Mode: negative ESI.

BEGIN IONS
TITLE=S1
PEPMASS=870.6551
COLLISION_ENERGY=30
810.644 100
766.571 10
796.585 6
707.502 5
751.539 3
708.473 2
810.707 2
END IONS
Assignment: Tentative composition C49H92NO11-. Confidence 0.72. RT 1.7 min.
Peak formulas, by exact mass: m/z 810.644 C47H88NO9- (loss of C2H4O2); m/z 796.585 C45H82NO10- (loss of C4H10O)

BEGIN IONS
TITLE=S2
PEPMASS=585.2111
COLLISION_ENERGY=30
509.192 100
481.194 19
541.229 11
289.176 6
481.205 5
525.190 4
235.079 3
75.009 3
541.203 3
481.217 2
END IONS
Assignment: Formula candidates: C22H37N2O16- (score 0.30, explains 100%). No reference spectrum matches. RT 1.7 min.

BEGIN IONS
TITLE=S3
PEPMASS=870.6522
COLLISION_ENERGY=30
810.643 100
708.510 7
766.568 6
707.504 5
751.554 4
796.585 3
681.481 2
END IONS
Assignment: Tentative composition C49H92NO11-. Confidence 0.72. RT 1.7 min.
Peak formulas, by exact mass: m/z 810.643 C47H88NO9- (loss of C2H4O2)

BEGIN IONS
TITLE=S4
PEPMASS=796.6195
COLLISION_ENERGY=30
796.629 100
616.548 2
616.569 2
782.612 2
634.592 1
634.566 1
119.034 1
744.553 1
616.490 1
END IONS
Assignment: C46H86NO9-; most likely C46H87NO9 as [M-H]-. No structure assigned. A better scan would help confirm this. Confidence 0.76. RT 1.6 min.
Peak formulas, by exact mass: m/z 796.629 C46H86NO9- precursor; m/z 782.612 C45H84NO9- (loss of CH2); m/z 634.592 C44H76NO-; m/z 634.566 C36H76NO7-; m/z 616.569 C40H74NO3-; m/z 119.034 C4H7O4-

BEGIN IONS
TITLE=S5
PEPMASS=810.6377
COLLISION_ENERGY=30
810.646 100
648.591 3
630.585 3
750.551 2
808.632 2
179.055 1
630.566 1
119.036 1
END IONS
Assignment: Tentative composition C47H88NO9-. Confidence 0.63. RT 1.6 min.
Peak formulas, by exact mass: m/z 810.646 C47H88NO9- precursor; m/z 648.591 C41H78NO4-; m/z 630.585 C41H76NO3-; m/z 179.055 C6H11O6-; m/z 119.036 C4H7O4-

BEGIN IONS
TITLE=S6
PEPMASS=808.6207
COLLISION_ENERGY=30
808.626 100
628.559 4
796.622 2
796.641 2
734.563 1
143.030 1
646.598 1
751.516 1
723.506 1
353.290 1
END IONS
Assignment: Likely the lipid HexCer 41:3;O3 (C47H87NO9, [M-H]-). A better scan would help confirm this. Confidence 0.76. RT 1.6 min.

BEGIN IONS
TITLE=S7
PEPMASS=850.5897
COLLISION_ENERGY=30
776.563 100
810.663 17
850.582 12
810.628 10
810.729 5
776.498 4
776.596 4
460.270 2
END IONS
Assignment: Ion formula C48H85NO9P-; adduct and structure open. A better scan would help confirm this. RT 1.6 min.

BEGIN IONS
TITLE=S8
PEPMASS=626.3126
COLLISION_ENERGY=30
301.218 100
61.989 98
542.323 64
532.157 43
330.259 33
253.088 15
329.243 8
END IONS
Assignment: Formula candidates: C31H49NO10P- (score 0.09, explains 86%). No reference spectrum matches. RT 1.7 min.

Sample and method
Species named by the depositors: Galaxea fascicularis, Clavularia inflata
MS platform: ABI Sciex 6600 TripleTOF
Study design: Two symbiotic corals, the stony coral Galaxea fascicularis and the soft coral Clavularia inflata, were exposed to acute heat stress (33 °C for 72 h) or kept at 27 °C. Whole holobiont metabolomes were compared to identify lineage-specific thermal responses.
This injection: material: whole coral holobiont; treatment: control (27 °C); method: HILIC, negative mode; time: 72 h; chromatography: HILIC; ACQUITY UPLC BEH Amide (100 x 2.1mm,1.7um)
Study: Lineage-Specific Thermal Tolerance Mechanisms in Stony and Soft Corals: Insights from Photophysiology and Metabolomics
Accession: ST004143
